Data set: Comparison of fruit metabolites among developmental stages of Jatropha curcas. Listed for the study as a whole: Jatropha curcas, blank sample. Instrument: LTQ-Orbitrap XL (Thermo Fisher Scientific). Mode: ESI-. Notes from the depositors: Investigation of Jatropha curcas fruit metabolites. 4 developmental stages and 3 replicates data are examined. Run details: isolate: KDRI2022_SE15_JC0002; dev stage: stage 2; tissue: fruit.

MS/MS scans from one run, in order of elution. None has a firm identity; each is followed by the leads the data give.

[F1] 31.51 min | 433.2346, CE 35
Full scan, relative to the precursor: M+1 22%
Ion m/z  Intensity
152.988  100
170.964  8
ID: Tentative composition C21H38O7P-. This scan alone may not settle the call. Much of the strong signal is not assigned to this ion.

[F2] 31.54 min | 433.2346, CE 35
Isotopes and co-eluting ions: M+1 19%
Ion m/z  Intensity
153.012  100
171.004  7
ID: Tentatively the lipid LPA 18:2 (C21H39O7P, [M-H]-). This scan alone may not settle the call.

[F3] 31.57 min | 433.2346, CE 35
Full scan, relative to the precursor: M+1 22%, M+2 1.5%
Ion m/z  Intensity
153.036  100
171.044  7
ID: Tentatively the lipid LPA 18:2 (C21H39O7P, [M-H]-). This scan alone may not settle the call.
